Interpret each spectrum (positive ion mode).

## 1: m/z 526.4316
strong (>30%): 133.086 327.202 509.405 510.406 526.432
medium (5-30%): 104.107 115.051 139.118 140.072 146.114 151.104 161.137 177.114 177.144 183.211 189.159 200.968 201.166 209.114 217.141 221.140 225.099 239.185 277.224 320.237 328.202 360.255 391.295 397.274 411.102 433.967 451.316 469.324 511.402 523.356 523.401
Losses from the precursor: NH3 to 509.405. Low-mass fragments fit 133.086 C6H13O3+, 104.107 C5H14NO+. Often a marker: 133.086 (polyethylene glycol unit), 104.107 (choline); isomers are possible. Formula: undetermined. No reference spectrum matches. Eluted at 7.0 min.

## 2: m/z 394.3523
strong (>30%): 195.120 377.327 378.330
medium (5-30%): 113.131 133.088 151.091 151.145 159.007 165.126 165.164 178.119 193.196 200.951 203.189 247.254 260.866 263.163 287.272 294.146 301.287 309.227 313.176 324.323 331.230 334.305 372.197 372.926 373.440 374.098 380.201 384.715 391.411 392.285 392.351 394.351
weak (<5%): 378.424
Ion formula probably C21H48NO5+. A better scan would help confirm this. Eluted at 7.0 min.

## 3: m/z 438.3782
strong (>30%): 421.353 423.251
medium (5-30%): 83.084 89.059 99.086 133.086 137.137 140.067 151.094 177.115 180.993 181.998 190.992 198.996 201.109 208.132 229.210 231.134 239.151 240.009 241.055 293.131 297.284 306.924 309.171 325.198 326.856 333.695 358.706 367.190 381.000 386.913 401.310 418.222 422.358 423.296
Ion formula probably C23H52NO6+. A better scan would help confirm this. Much of the strong signal is not assigned to this ion. Eluted at 7.0 min.

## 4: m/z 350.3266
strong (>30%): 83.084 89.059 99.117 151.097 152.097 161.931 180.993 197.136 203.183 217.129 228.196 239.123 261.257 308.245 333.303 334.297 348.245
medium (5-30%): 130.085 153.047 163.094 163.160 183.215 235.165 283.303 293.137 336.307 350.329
Ion formula probably C19H44NO4+. Eluted at 7.0 min.

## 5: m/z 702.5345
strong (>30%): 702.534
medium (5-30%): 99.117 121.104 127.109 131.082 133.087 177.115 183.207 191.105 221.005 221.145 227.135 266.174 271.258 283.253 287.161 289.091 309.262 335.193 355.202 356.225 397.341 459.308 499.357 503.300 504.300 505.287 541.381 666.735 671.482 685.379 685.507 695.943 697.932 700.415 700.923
Losses from the precursor: NH3 to 685.507. Low-mass fragments fit 99.117 C7H15+. Formula: undetermined. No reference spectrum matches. Eluted at 7.1 min.

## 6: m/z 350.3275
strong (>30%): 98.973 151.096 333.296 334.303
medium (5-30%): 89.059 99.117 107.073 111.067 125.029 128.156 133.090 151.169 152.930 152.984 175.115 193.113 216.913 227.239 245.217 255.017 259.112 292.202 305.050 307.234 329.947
Tentatively 2-[2-(2-tridecoxyethoxy)ethoxy]ethanol, CCCCCCCCCCCCCOCCOCCOCCO or a related isomer (C19H40O4, [M+NH4]+). Much of the strong signal is not assigned to this ion. Eluted at 7.1 min.

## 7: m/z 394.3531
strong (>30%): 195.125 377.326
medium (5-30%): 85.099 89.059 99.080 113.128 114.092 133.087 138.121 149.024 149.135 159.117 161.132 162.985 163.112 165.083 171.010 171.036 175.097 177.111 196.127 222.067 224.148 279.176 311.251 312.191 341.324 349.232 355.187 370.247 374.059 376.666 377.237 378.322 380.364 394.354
Ion formula probably C21H48NO5+. Estimated probability 0.62. Eluted at 7.1 min.
Peaks:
394.354 = precursor
378.322 = C20H44NO5+ (loss of CH4)
377.326 = C21H45O5+ (loss of NH3)
224.148 = C9H22NO5+
175.097 = C8H15O4+
163.112 = C11H15O+
161.132 = C12H17+
159.117 = C12H15+
99.080 = C6H11O+

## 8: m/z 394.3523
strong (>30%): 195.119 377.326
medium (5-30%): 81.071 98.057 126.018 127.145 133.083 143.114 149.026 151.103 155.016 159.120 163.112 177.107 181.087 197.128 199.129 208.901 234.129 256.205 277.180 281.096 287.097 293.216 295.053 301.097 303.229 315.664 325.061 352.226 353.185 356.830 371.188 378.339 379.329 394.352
Composition C21H48NO5+; not identified further. A better scan would help confirm this. Much of the strong signal is not assigned to this ion. Eluted at 7.1 min.

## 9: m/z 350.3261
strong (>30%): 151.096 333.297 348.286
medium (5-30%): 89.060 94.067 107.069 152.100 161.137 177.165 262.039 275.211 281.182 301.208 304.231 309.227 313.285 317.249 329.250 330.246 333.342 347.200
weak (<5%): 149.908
Ion formula probably C19H44NO4+. A better scan would help confirm this. Eluted at 7.2 min.

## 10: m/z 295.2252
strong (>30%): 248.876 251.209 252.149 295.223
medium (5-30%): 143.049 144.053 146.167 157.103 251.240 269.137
Ion formula probably C16H32NaO3+. This ion alone may not settle the call. Eluted at 7.2 min.

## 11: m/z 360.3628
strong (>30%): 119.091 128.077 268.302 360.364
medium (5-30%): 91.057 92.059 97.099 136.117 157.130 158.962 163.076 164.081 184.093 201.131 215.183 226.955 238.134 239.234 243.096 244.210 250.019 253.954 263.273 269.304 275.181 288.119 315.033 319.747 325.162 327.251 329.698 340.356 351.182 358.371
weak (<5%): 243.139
Ion formula probably C25H46N+. Much of the strong signal is not assigned to this ion. Eluted at 7.3 min.

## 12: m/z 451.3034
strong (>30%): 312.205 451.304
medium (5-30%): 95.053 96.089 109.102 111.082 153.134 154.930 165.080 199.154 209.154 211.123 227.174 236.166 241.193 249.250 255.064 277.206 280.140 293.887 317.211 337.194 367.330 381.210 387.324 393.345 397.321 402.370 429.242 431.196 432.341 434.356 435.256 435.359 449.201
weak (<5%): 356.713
Ion formula probably C24H44NaO6+. This ion alone may not settle the call. Much of the strong signal is not assigned to this ion. Eluted at 7.3 min.

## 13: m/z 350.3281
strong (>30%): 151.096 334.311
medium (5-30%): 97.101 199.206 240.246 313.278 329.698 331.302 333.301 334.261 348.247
Tentatively 2-[2-(2-tridecoxyethoxy)ethoxy]ethanol, CCCCCCCCCCCCCOCCOCCOCCO or a related isomer (C19H40O4, [M+NH4]+). A better scan would help confirm this. Estimated probability 0.62. Eluted at 7.3 min.
Ranked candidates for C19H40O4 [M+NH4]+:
2-[2-(2-tridecoxyethoxy)ethoxy]ethanol, CCCCCCCCCCCCCOCCOCCOCCO, p=0.62
not listed, p=0.38
Peaks:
333.301 = C19H41O4+ (loss of NH3)
151.096 = C6H15O4+
97.101 = C7H13+

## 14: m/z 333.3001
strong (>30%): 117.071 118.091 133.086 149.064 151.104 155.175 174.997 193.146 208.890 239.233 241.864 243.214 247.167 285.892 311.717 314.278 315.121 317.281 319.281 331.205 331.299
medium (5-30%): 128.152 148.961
Ion formula probably C19H41O4+. This ion alone may not settle the call. Much of the strong signal is not assigned to this ion. Eluted at 7.3 min.

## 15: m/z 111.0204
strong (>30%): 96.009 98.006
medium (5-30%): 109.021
Ion formula probably C2H8O3P+. A better scan would help confirm this. Much of the strong signal is not assigned to this ion. Eluted at 7.4 min.

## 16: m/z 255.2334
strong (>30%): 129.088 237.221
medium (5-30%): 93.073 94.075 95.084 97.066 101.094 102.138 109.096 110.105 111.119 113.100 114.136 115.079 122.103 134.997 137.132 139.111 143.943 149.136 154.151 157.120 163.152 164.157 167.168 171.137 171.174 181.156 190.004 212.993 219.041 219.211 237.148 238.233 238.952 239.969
Composition C16H31O2+; not identified further. A better scan would help confirm this. Much of the strong signal is not assigned to this ion. Eluted at 7.4 min.

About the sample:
Organism: Homo sapiens
Mass spectrometer: maXis
Extract: ethanol-water (1:1)
Clinical group: psoriasis
Method: C18 reverse phase, ESI positive, maXis
Material: skin swab
Data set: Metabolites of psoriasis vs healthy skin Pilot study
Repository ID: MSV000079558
